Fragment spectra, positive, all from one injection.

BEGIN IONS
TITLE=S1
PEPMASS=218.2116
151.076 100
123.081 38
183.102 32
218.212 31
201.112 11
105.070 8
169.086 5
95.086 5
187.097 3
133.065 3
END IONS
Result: Ion formula probably C12H28NO2+. The call may need more than this one scan. Some main peaks are unassigned, so the spectrum may be mixed. tR 312 s.

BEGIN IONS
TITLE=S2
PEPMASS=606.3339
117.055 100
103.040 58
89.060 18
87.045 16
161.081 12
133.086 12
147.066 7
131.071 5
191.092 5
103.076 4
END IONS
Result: Likely COC(=O)COCCOCCOCCOCCOCCOCCOCCOCCOCCOCCOCC(=O)O (C25H48O15, [M+NH4]+). Class: Carboxylic acids and derivatives. tR 313 s.
Chance of each structure for C25H48O15 [M+NH4]+: COC(=O)COCCOCCOCCOCCOCCOCCOCCOCCOCCOCCOCC(=O)O 0.71; something else 0.29

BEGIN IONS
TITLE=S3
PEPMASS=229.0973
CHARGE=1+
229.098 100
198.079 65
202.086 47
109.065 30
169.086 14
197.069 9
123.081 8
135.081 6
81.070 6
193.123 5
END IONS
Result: Neutral losses: HCN to 202.086. Ion formula probably C13H13N2O2+. tR 314 s.
Chance of each structure for C13H12N2O2 [M+H]+: 10-methoxy-5,6-dihydropyrido[2,3-b][1,4]benzoxazepine, COc1cccc2c1Oc1ncccc1NC2 0.21; N#CC1(c2ccc([N+](=O)[O-])cc2)CC=CCC1 (in silico) 0.04; N#CC1(c2ccc([N+](=O)[O-])cc2)C=CCCC1 (in silico) 0.03; something else 0.72

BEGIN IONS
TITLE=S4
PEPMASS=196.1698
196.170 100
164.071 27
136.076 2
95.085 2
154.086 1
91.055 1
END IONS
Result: Ion formula probably C12H22NO+. tR 316 s.

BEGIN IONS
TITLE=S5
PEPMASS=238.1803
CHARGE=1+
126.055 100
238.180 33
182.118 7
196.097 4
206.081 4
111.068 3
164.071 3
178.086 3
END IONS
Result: Ion C14H24NO2+, likely [M+H]+ of C14H23NO2; structure open. tR 323 s.

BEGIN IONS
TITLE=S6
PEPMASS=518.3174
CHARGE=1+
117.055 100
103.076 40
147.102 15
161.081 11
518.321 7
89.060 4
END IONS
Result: Tentatively COCCOCCOCCOCCOCCOCCOCCOCCOCCOCC(=O)OC (C22H44O12, [M+NH4]+). tR 325 s.
Chance of each structure for C22H44O12 [M+NH4]+: COCCOCCOCCOCCOCCOCCOCCOCCOCCOCC(=O)OC 0.64; COCCOCCOCCOCCOCCOCCOCCOCCOCCOCCC(=O)O 0.14; something else 0.22

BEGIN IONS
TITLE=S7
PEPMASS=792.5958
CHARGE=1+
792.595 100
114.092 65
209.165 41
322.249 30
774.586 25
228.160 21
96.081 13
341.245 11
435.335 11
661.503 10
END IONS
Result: Neutral losses: H2O to 774.586. By mass alone: 114.092 C6H12NO+, 96.081 C6H10N+. No confident formula. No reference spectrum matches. tR 326 s.

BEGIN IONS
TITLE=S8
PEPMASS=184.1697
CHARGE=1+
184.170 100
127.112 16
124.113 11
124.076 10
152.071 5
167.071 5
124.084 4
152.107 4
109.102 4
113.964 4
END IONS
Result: Ion C11H22NO+, likely [M+H]+ of C11H21NO; structure open. tR 330 s.

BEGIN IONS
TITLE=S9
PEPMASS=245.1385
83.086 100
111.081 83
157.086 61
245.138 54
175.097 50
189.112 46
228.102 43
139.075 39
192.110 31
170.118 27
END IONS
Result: Neutral losses: C6H10O5 to 83.086. Ion C12H21O5+, likely [M+H]+ of C12H20O5; structure open. tR 333 s.

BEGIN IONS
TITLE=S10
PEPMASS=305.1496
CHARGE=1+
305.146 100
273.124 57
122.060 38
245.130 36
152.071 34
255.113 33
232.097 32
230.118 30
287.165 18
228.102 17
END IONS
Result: Neutral losses: CH4O to 273.124, C2H4O2 to 245.130, C2H5NO2 to 230.118. By mass alone: 152.071 C8H10NO2+, 122.060 C7H8NO+. No confident formula. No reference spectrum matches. tR 334 s.

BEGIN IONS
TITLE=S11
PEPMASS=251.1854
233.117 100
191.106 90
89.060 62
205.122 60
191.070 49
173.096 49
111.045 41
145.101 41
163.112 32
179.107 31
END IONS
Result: Ion formula probably C12H27O5+. Some main peaks are unassigned, so the spectrum may be mixed. tR 338 s.

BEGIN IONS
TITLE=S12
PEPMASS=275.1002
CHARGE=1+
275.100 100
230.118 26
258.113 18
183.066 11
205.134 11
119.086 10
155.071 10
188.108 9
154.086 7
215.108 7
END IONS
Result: Ion C12H16N2NaO4+, likely [M+Na]+ of C12H16N2O4; structure open. Another ion of the same compound would help confirm this. tR 338 s.

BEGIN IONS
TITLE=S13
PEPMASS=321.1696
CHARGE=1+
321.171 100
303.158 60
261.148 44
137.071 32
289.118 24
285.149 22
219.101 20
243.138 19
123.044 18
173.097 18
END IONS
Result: Neutral losses: 2 H2O to 285.149. Ion formula probably C18H25O5+. tR 343 s.

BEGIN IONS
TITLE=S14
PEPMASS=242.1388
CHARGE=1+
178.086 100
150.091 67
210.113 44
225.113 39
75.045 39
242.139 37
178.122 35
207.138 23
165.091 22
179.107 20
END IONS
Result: Neutral losses: NH3 to 225.113, CH4O to 210.113. Ion C12H20NO4+, likely [M+H]+ of C12H19NO4; structure open. tR 343 s.

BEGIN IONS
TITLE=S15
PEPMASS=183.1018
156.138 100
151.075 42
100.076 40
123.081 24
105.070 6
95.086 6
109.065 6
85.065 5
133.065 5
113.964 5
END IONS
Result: Neutral losses: CH4O to 151.075, C2H4O2 to 123.081. Ion formula C10H15O3+; adduct and structure open. Some main peaks are unassigned, so the spectrum may be mixed. tR 346 s.

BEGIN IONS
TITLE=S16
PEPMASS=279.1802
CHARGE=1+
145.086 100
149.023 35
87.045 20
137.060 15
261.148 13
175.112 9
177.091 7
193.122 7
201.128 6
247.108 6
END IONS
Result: Ion C13H27O6+, likely [M+H]+ of C13H26O6; structure open. tR 348 s.

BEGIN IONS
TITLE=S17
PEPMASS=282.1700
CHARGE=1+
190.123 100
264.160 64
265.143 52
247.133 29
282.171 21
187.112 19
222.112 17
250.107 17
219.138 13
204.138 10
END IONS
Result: Neutral losses: H2O to 264.160, H2O + NH3 to 247.133. Ion C15H24NO4+, likely [M+H]+ of C15H23NO4; structure open. tR 356 s.

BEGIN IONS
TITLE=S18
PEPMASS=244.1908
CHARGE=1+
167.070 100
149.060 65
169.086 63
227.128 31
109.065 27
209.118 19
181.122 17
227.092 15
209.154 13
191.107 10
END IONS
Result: Neutral losses: H2O + NH3 to 209.154. Ion formula probably C13H26NO3+. Another ion of the same compound would help confirm this. Some main peaks are unassigned, so the spectrum may be mixed. tR 359 s.

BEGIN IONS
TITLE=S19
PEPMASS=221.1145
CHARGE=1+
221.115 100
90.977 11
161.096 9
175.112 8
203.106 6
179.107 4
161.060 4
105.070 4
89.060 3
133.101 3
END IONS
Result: Ion C11H18NaO3+, likely [M+Na]+ of C11H18O3; structure open. Another ion of the same compound would help confirm this. tR 359 s.

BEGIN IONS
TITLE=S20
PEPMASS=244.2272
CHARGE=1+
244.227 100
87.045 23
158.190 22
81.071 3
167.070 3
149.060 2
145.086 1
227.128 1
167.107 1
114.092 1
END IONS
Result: Likely 3-carboxypropyl-dimethyl-octylazanium, CCCCCCCC[N+](C)(C)CCCC(=O)O (C14H30NO2, [M]+). tR 367 s.
Chance of each structure for C14H30NO2 [M]+: 3-carboxypropyl-dimethyl-octylazanium, CCCCCCCC[N+](C)(C)CCCC(=O)O 0.75; something else 0.25

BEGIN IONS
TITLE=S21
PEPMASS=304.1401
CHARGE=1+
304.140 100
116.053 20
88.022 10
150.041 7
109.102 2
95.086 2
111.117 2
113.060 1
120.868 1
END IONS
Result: By mass alone: 111.117 C8H15+, 109.102 C8H13+, 95.086 C7H11+. Candidate ion formulas, none certain: C14H26NO2S2+, score 0.89. If right, neutral C14H25NO2S2, [M+H]+. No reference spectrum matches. tR 379 s.

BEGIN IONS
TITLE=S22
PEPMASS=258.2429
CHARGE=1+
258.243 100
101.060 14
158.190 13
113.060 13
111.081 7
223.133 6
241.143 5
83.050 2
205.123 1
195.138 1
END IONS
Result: Ion formula probably C15H32NO2+. tR 384 s.

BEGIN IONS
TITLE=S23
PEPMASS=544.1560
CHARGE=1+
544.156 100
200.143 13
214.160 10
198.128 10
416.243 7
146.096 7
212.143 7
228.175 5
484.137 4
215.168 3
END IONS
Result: Neutral losses: C2H4O2 to 484.137. By mass alone: 146.096 C10H12N+. No confident formula. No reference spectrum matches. tR 385 s.

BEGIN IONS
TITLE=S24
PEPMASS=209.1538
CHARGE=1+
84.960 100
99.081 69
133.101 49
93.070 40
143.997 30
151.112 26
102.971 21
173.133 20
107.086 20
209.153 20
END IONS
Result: Neutral losses: 2 H2O to 173.133. Ion formula C13H21O2+; adduct and structure open. tR 396 s.

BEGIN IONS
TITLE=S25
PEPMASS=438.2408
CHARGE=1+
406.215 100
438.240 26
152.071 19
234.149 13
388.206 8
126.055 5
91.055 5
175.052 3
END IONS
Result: Neutral losses: CH4O to 406.215. By mass alone: 152.071 C8H10NO2+, 126.055 C6H8NO2+. Candidate ion formulas, none certain: C23H37NO5P+, score 0.13. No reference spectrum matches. tR 397 s.

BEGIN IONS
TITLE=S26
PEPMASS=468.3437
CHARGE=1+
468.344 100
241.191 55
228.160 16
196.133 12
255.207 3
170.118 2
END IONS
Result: Candidate ion formulas, none certain: C25H46N3O5+, score 0.68. If right, neutral C25H45N3O5, [M+H]+. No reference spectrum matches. tR 398 s.

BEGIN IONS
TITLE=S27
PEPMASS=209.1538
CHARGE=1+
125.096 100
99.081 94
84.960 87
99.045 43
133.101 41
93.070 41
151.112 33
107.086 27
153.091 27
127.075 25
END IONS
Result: Neutral losses: C4H8 to 153.091. Ion C13H21O2+, likely [M+H]+ of C13H20O2; structure open. tR 418 s.
Chance of each structure for C13H20O2 [M+H]+: CC(=O)C=CC12OC1(C)CCCC2(C)C 0.13; 3,5,5-trimethyl-4-(3-oxobutyl)cyclohex-2-en-1-one, CC(=O)CCC1C(C)=CC(=O)CC1(C)C 0.09; something else 0.78

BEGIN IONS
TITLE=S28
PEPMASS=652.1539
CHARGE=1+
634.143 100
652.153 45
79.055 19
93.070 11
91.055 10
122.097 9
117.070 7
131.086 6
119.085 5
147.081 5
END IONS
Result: By mass alone: 93.070 C7H9+, 91.055 C7H7+, 79.055 C6H7+. Candidate ion formulas, none certain: C29H31KN3O12+, score 0.12. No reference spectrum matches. tR 424 s.

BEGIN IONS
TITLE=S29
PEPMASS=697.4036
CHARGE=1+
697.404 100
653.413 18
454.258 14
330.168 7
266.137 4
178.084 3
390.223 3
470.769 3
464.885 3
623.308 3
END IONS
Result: Candidate ion formulas, none certain: C37H58N2NaO9+, score 0.23. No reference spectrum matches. tR 431 s.

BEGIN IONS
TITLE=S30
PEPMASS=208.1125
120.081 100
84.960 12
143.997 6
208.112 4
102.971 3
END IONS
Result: Ion formula probably C15H14N+. tR 431 s.
Chance of each structure for C15H15NO [M+H-H2O]+: N-methyl-alpha-phenylbenzeneacetamide, CNC(=O)C(c1ccccc1)c1ccccc1 0.14; something else 0.86

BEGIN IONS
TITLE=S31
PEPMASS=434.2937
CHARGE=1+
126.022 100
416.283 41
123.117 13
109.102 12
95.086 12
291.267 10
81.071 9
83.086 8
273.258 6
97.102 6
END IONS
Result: Neutral losses: H2O to 416.283. Tentatively the lipid FA 20:1;O amide of taurine (C22H43NO5S, [M+H]+). tR 474 s.

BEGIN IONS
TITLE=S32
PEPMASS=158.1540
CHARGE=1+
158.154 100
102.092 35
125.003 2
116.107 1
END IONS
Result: Neutral losses: C4H8 to 102.092. Ion C9H20NO+, likely [M+H]+ of C9H19NO; structure open. tR 487 s.

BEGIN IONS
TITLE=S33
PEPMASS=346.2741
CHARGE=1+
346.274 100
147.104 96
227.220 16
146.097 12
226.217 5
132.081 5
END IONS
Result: By mass alone: 146.097 C10H12N+, 132.081 C9H10N+. Candidate ion formulas, none certain: C22H36NO2+, score 0.89. If right, neutral C22H35NO2, [M+H]+. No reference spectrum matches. tR 499 s.

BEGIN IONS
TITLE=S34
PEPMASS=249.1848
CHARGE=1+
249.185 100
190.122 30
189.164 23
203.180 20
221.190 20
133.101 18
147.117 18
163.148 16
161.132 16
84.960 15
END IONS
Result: Neutral losses: CO to 221.190, CH2O2 to 203.180, C2H4O2 to 189.164. Ion formula C16H25O2+; adduct and structure open. tR 536 s.

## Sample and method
Source given for the study: environmental samples
Mass spectrometer: Q Exactive
Run details: material: seawater dissolved organic matter; setting: surface seawater, pier; method: acidic mobile phase
Data set: 2D-DOM I
Keywords: DOM, Metabolomics, Non-targted Metabolomics
Accession: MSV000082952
